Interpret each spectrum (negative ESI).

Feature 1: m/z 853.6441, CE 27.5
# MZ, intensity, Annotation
78.959, 0.156, O3P-
91.974, 0.082, 
168.044, 0.576, C4H11NO4P-
303.232, 0.046, 
793.624, 1.000, C46H86N2O6P- loss of C2H4O2
Call: Probably SM 42:4;O2, C47H89N2O6P, as [M+HCOO]-. This scan alone may not settle the call. (p = 0.82). Observed at 11.1 min.

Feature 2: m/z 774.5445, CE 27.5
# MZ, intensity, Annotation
89.988, 0.070, 
91.973, 0.258, 
138.159, 0.079, 
279.232, 0.111, C18H31O2-
280.237, 0.274, 
281.239, 0.177, 
285.227, 0.078, 
285.260, 0.261, C21H33-
292.936, 0.086, 
329.249, 1.000, C22H33O2-
368.324, 0.086, 
379.406, 0.087, 
462.301, 0.308, C23H45NO6P-
592.344, 0.091, C32H51NO7P-
720.890, 0.083, 
Call: Ion C45H77NO7P-, likely [M-H]- of C45H78NO7P; structure open. (p = 0.87). Observed at 11.1 min.

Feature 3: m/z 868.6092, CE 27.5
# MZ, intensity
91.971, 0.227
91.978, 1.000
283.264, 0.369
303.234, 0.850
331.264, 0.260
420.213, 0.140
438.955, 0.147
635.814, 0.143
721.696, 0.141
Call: Ion formula C48H87NO10P-; adduct and structure open. This scan alone may not settle the call. Much of the strong signal is not assigned to this ion. Observed at 11.2 min.

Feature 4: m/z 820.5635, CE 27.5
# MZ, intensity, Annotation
91.978, 0.058, 
279.202, 0.049, 
279.233, 1.000, C18H31O2-
283.264, 0.358, C18H35O2-
770.571, 0.052, 
Call: A weak lead: PC 36:2, C44H84NO8P, [M+Cl]-. (p = 0.67). Observed at 11.3 min.

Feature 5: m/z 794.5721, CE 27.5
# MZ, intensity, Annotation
70.940, 0.058, 
84.055, 0.048, 
91.975, 0.220, 
91.980, 0.056, 
162.854, 0.066, 
168.044, 0.101, C4H11NO4P-
259.244, 0.101, C19H31-
283.264, 0.582, C18H35O2-
303.233, 1.000, C20H31O2-
Call: Ion C45H81NO8P-, likely [M-H]- of C45H82NO8P; structure open. (p = 0.96). Observed at 11.4 min.
Chance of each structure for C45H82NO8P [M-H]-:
- PE-NMe2(18:0/20:4(5Z,8Z,11Z,14Z)), CCCCCC=CCC=CCC=CCC=CCCCC(=O)OC(COC(=O)CCCCCCCCCCCCCCCCC)COP(=O)(O)OCCN(C)C: 30%
- PE-NMe2(20:4(8Z,11Z,14Z,17Z)/18:0), CCC=CCC=CCC=CCC=CCCCCCCC(=O)OCC(COP(=O)(O)OCCN(C)C)OC(=O)CCCCCCCCCCCCCCCCC: 10%
- other: 60%

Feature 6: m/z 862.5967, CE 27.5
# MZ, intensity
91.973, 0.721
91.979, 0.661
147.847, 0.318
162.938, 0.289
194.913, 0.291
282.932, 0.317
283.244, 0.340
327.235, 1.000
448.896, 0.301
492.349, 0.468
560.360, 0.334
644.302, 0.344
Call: Probably PC O-40:7, C48H84NO7P, as [M+HCOO]-. Much of the strong signal is not assigned to this ion. Observed at 11.4 min.

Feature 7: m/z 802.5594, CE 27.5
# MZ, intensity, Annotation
91.971, 0.178, 
91.976, 0.462, 
152.956, 0.110, 
255.233, 0.219, C16H31O2-
279.233, 1.000, C18H31O2-
601.921, 0.113, 
Call: A weak lead: PC 34:2, C42H80NO8P, [M+HCOO]-. (p = 0.50). Observed at 11.4 min.

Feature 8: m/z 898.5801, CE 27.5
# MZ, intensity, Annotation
91.973, 0.043, 
112.987, 1.000, C2H2NaO4-
Call: Ion formula probably C46H86NNaO12P-. Another ion of the same compound would help confirm this. (p = 0.77). Observed at 11.5 min.

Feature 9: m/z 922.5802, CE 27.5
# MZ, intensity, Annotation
77.951, 0.073, 
91.976, 0.847, 
94.931, 0.092, 
112.987, 1.000, C4HO4-
374.863, 0.093, 
404.968, 0.098, 
591.604, 0.094, 
651.903, 0.091, 
783.556, 0.093, C44H80O9P-
Call: A weak lead: PS 42:6, C48H82NO10P, [M+CH3COO]-. This scan alone may not settle the call. (p = 0.70). Observed at 11.5 min.

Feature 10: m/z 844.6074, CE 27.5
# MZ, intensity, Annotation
59.013, 0.056, C2H3O2-
91.976, 0.248, 
279.233, 1.000, C18H31O2-
283.264, 0.339, C18H35O2-
346.216, 0.056, 
604.651, 0.078, 
739.107, 0.063, 
Call: A weak lead: PC 36:2, C44H84NO8P, [M+CH3COO]-. (p = 0.66). Observed at 11.5 min.

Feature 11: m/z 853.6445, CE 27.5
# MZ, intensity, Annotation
78.959, 0.124, O3P-
91.973, 0.174, 
91.978, 0.157, 
130.830, 0.160, 
151.030, 0.125, 
168.045, 0.553, 
272.885, 0.140, 
303.230, 0.225, C15H31N2O4-
341.106, 0.123, 
793.620, 1.000, 
Call: Probably SM 42:4;O2, C47H89N2O6P, as [M+HCOO]-. (p = 0.85). Observed at 11.5 min.

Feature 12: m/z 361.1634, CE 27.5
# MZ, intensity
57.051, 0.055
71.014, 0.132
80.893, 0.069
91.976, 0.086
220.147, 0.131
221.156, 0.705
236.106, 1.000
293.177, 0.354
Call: Losses from the precursor: C2H8NO4P to 220.147. Low-mass fragments fit 71.014 C3H3O2-. Tentative formulas, best first: C20H25O6- (87% of fragment height). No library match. Observed at 11.5 min.

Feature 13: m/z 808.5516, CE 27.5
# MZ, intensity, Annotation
91.975, 0.131, 
259.243, 0.084, C19H31-
303.233, 1.000, C20H31O2-
522.322, 0.058, C25H49NO8P-
Call: Ion C45H79NO9P-, likely [M-H]- of C45H80NO9P; structure open. Likely class: Glycerophospholipids. (p = 0.84). Observed at 11.6 min.
Chance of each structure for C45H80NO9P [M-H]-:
- CCCCCC=CCC=CCC=CCC=CCCCC(=O)OC(COC(C)=O)COP(=O)(O)OCCNC(=O)CCCCCCCCCCCCCCCCC: 19%
- CCCCCC=CCC=CCC=CCC=CCCCC(=O)OCC(COP(=O)(O)OCCNC(=O)CCCCCCCCCCCCCCCCC)OC(C)=O: 12%
- CCCCCC=CCC=CCC=CCC=CCCCC(=O)OCC(COP(=O)(O)OCCNC(=O)CCCCCCC)OC(=O)CCCCCCCCCCC: 3%
- CCCCCC=CCC=CCC=CCC=CCCCC(=O)OCC(COP(=O)(O)OCCNC(=O)CCCCC)OC(=O)CCCCCCCCCCCCC: 3%
- other: 63%

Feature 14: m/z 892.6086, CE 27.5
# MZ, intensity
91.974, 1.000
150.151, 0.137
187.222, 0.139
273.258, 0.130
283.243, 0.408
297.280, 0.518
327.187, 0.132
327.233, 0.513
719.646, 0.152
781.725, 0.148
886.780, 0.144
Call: Ion formula probably C50H87NO10P-. Observed at 11.6 min.

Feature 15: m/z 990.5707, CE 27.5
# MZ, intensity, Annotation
91.976, 0.586, 
112.987, 1.000, 
124.962, 0.133, 
125.895, 0.109, 
231.019, 0.125, C10H9NaO3P-
247.152, 0.127, 
292.124, 0.110, 
308.853, 0.141, 
397.658, 0.139, 
661.710, 0.130, 
Call: Ion formula probably C51H86NNaO14P-. Another ion of the same compound would help confirm this. (p = 0.57). Observed at 11.6 min.

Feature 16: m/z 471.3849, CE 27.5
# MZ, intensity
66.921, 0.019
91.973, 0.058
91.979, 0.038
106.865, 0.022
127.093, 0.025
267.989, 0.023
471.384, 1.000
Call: Ion formula probably C31H51O3-. This scan alone may not settle the call. Observed at 11.6 min.

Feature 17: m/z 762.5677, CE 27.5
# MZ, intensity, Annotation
91.973, 0.228, 
91.979, 0.084, 
255.233, 1.000, C16H31O2-
349.737, 0.040, 
464.316, 0.047, C23H47NO6P-
702.537, 0.080, 
721.721, 0.045, 
Call: Ion C41H81NO9P-, likely [M+HCOO]- of C40H80NO7P; structure open. This scan alone may not settle the call. (p = 0.83). Observed at 11.6 min.

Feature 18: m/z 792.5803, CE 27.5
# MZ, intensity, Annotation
91.977, 0.452, 
114.024, 0.124, 
144.061, 0.147, 
212.786, 0.147, 
241.217, 0.229, C15H29O2-
255.233, 1.000, C16H31O2-
269.248, 0.398, C17H33O2-
356.271, 0.154, 
412.174, 0.149, 
Call: A weak lead: PC 33:0, C41H82NO8P, [M+HCOO]-. This scan alone may not settle the call. (p = 0.66). Observed at 11.7 min.

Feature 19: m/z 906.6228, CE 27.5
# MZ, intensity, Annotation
65.020, 0.069, 
68.072, 0.066, 
91.975, 0.315, 
185.238, 0.083, 
285.258, 0.222, C21H33-
309.280, 0.626, C20H37O2-
329.249, 1.000, C22H33O2-
355.264, 0.118, 
467.124, 0.081, 
589.709, 0.088, 
652.417, 0.097, C32H63NO10P-
Call: Ion formula C51H89NO10P-; adduct and structure open. Likely class: Glycerophospholipids. This scan alone may not settle the call. (p = 0.95). Observed at 11.8 min.

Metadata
Source: Mus musculus
MS platform: Thermo Q Exactive Orbitrap
Study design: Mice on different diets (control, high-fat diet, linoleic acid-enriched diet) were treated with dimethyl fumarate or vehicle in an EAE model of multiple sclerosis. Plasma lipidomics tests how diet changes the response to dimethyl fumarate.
Run details: medium: high-fat diet; treatment: vehicle; material: blood plasma; sample source: Plasma; diet: HFD
Title: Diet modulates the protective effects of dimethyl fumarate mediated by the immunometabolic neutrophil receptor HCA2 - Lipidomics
